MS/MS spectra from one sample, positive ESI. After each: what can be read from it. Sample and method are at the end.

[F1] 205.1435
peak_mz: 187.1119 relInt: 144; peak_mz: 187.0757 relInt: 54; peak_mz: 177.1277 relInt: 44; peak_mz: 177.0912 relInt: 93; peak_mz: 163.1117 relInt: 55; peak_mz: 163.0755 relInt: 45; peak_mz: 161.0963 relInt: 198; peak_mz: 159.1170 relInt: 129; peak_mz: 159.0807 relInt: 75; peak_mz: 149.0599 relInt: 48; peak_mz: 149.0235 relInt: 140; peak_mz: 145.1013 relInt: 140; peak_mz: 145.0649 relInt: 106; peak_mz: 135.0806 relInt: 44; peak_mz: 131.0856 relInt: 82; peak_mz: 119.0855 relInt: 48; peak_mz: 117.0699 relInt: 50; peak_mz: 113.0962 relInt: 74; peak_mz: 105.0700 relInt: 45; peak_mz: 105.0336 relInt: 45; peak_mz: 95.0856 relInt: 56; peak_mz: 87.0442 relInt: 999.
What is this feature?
C10H21O4+; most likely C10H20O4 as [M+H]+. No structure assigned. (p = 0.80). RT = 14.4 min.
Assigned peaks: 87.0442 C4H7O2+; 95.0856 C7H11+; 105.0700 C8H9+; 113.0962 C7H13O+ loss of C3H8O3; 117.0699 C9H9+ loss of CH12O4; 119.0855 C9H11+ loss of CH10O4; 135.0806 C9H11O+ loss of CH10O3

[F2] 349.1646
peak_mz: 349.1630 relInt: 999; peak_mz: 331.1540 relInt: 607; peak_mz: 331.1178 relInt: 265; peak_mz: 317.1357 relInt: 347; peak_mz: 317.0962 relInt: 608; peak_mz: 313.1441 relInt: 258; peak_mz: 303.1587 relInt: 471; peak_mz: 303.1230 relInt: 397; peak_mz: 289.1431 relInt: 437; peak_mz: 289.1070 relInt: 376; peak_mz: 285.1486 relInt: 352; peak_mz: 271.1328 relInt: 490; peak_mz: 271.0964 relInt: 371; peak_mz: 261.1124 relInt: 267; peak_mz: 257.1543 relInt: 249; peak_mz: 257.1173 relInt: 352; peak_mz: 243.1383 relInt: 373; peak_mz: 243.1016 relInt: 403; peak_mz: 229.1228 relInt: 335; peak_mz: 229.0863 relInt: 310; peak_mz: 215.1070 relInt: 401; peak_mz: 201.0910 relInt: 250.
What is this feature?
C19H25O6+; most likely C19H24O6 as [M+H]+. No structure assigned. (p = 0.72). RT = 14.7 min.
Assigned peaks: 201.0910 C13H13O2+; 215.1070 C14H15O2+; 229.0863 C14H13O3+; 229.1228 C15H17O2+; 243.1016 C15H15O3+; 243.1383 C16H19O2+; 257.1173 C16H17O3+ loss of C3H8O3; 257.1543 C17H21O2+ loss of C2H4O4; 261.1124 C15H17O4+ loss of C4H8O2; 271.0964 C16H15O4+ loss of C3H10O2; 271.1328 C17H19O3+ loss of C2H6O3; 285.1486 C18H21O3+ loss of CH2O2 + H2O; 289.1070 C16H17O5+ loss of C3H8O; 289.1431 C17H21O4+ loss of C2H4O2; 303.1230 C17H19O5+ loss of C2H6O; 303.1587 C18H23O4+ loss of CH2O2; 313.1441 C19H21O4+ loss of 2 H2O; 331.1540 C19H23O5+ loss of H2O; 349.1630 C19H25O6+ precursor

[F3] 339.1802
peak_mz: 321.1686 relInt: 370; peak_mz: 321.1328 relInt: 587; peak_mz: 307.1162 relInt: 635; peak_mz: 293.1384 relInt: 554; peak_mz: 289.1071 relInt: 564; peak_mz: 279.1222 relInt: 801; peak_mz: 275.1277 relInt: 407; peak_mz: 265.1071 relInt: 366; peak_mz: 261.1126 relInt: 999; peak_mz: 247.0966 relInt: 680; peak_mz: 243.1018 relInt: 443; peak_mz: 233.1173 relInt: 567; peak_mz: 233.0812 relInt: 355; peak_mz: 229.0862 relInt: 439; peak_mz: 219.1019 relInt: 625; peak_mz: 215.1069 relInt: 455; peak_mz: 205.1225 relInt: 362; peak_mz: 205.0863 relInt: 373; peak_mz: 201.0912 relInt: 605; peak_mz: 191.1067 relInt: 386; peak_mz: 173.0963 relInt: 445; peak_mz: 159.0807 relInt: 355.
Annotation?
C18H27O6+; most likely C18H26O6 as [M+H]+. No structure assigned. (p = 0.76). RT = 14.7 min.
Assigned peaks: 159.0807 C11H11O+; 173.0963 C12H13O+; 191.1067 C12H15O2+; 205.0863 C12H13O3+; 205.1225 C13H17O2+; 219.1019 C13H15O3+; 233.1173 C14H17O3+; 243.1018 C15H15O3+ loss of C3H12O3; 261.1126 C15H17O4+ loss of C3H10O2; 265.1071 C14H17O5+ loss of C4H10O; 275.1277 C16H19O4+ loss of C2H8O2; 279.1222 C15H19O5+ loss of C3H8O; 293.1384 C16H21O5+ loss of C2H6O

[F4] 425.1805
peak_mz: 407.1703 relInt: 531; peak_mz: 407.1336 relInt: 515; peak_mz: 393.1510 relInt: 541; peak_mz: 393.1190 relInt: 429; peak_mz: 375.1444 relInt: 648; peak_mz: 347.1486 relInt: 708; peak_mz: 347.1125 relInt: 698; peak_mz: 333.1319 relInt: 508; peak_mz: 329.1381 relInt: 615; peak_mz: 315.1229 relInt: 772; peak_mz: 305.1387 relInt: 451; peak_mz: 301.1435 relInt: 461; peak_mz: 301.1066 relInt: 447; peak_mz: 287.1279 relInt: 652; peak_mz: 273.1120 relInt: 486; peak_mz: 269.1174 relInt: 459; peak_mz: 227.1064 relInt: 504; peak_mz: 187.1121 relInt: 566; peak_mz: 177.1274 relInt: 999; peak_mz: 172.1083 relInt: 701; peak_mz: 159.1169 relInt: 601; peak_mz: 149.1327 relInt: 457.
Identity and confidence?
Best ion formula, uncertain: C21H29O9+. This ion alone may not settle the call. (p = 0.83). RT = 14.4 min.
Assigned peaks: 149.1327 C11H17+; 159.1169 C12H15+; 177.1274 C12H17O+; 187.1121 C13H15O+; 227.1064 C15H15O2+; 273.1120 C16H17O4+; 287.1279 C17H19O4+; 301.1435 C18H21O4+; 305.1387 C17H21O5+; 315.1229 C18H19O5+; 329.1381 C19H21O5+ loss of C2H8O4; 347.1125 C18H19O7+ loss of C3H10O2; 347.1486 C19H23O6+ loss of C2H6O3; 375.1444 C20H23O7+ loss of CH6O2; 407.1703 C21H27O8+ loss of H2O

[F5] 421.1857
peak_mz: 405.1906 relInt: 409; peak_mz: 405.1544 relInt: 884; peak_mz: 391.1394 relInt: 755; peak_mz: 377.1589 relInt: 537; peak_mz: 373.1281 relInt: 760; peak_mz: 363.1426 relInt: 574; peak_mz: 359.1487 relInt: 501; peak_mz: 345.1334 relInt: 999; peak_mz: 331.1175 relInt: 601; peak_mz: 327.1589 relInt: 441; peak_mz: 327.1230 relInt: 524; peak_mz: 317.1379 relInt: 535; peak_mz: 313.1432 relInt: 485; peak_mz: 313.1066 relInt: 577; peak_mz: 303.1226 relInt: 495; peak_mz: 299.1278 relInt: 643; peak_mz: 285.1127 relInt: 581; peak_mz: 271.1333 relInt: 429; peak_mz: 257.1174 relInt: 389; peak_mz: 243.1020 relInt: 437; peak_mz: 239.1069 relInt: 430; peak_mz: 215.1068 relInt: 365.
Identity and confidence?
C22H29O8+; most likely C22H28O8 as [M+H]+. No structure assigned. (p = 0.72). RT = 14.5 min.
Assigned peaks: 215.1068 C14H15O2+; 239.1069 C16H15O2+; 243.1020 C15H15O3+; 257.1174 C16H17O3+; 271.1333 C17H19O3+; 285.1127 C17H17O4+; 299.1278 C18H19O4+; 303.1226 C17H19O5+; 313.1432 C19H21O4+; 317.1379 C18H21O5+; 327.1230 C19H19O5+ loss of C3H10O3; 327.1589 C20H23O4+ loss of C2H6O4; 331.1175 C18H19O6+ loss of C4H10O2; 345.1334 C19H21O6+ loss of C3H8O2; 359.1487 C20H23O6+ loss of C2H6O2; 373.1281 C20H21O7+ loss of C2H8O; 377.1589 C20H25O7+ loss of C2H4O; 391.1394 C20H23O8+ loss of C2H6; 405.1544 C21H25O8+ loss of CH4

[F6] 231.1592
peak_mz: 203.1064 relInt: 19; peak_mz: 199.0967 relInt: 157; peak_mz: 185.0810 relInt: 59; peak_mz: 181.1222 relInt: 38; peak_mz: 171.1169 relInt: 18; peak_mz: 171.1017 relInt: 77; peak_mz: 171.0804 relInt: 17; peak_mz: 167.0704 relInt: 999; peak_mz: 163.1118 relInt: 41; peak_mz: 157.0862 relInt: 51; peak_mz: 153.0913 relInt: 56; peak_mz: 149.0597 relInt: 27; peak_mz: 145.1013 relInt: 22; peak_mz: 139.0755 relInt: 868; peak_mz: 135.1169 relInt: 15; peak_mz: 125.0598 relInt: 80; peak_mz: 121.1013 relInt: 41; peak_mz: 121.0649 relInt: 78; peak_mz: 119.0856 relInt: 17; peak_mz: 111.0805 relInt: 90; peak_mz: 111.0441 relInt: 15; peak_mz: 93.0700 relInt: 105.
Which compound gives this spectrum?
C12H23O4+; most likely C12H22O4 as [M+H]+. No structure assigned. Much of the strong signal is not assigned to this ion. RT = 14.5 min

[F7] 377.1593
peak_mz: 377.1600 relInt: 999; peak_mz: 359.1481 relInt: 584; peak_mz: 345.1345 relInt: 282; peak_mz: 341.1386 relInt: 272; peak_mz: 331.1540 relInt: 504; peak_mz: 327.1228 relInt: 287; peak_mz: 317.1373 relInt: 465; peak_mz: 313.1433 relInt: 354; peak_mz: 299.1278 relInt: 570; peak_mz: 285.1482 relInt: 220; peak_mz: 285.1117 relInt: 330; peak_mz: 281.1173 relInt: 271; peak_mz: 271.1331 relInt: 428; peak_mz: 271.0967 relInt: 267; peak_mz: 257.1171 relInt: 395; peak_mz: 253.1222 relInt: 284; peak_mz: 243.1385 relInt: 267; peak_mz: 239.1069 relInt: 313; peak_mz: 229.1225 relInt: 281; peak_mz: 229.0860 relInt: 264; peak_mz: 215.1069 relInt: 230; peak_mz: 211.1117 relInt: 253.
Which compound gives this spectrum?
C20H25O7+; most likely C20H24O7 as [M+H]+. No structure assigned. (p = 0.76). RT = 14.4 min.
Assigned peaks: 211.1117 C15H15O+; 215.1069 C14H15O2+; 229.0860 C14H13O3+; 229.1225 C15H17O2+; 239.1069 C16H15O2+; 243.1385 C16H19O2+; 253.1222 C17H17O2+; 257.1171 C16H17O3+; 271.0967 C16H15O4+; 271.1331 C17H19O3+; 281.1173 C18H17O3+ loss of C2H8O4; 285.1117 C17H17O4+ loss of C3H8O3; 285.1482 C18H21O3+ loss of C2H4O4; 299.1278 C18H19O4+ loss of C2H6O3; 313.1433 C19H21O4+ loss of CH2O2 + H2O; 327.1228 C19H19O5+ loss of CH6O2; 331.1540 C19H23O5+ loss of CH2O2; 341.1386 C20H21O5+ loss of 2 H2O; 345.1345 C19H21O6+ loss of CH4O; 377.1600 C20H25O7+ precursor

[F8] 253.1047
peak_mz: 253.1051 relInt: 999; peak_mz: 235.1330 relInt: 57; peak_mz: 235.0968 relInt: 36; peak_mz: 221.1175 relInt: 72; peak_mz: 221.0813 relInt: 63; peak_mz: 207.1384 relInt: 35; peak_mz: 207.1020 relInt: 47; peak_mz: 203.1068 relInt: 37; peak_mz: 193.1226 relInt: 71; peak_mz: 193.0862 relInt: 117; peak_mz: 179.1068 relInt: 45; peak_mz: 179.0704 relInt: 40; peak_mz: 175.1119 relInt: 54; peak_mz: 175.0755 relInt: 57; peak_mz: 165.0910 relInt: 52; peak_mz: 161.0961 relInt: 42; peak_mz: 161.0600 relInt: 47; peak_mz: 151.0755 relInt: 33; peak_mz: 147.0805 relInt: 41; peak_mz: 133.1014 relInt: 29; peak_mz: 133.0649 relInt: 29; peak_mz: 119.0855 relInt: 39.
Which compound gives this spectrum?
C11H18NaO5+; most likely C11H18O5 as [M+Na]+. No structure assigned. (p = 0.86). RT = 14.4 min.
Assigned peaks: 119.0855 C9H11+; 133.0649 C9H9O+; 133.1014 C10H13+; 147.0805 C10H11O+; 151.0755 C9H11O2+; 161.0600 C10H9O2+ loss of CH9NaO3; 161.0961 C11H13O+ loss of H5NaO4; 165.0910 C10H13O2+ loss of CH5NaO3; 175.0755 C11H11O2+ loss of H7NaO3; 179.0704 C10H11O3+ loss of CH7NaO2; 179.1068 C11H15O2+ loss of H3NaO3; 193.0862 C11H13O3+ loss of H5NaO2; 253.1051 C11H18NaO5+ precursor

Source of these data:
Source given for the study: environmental samples
Material: algae extract 45% in marine DOM
Extract: PPL solid-phase extraction
Method: laboratory 24
Project: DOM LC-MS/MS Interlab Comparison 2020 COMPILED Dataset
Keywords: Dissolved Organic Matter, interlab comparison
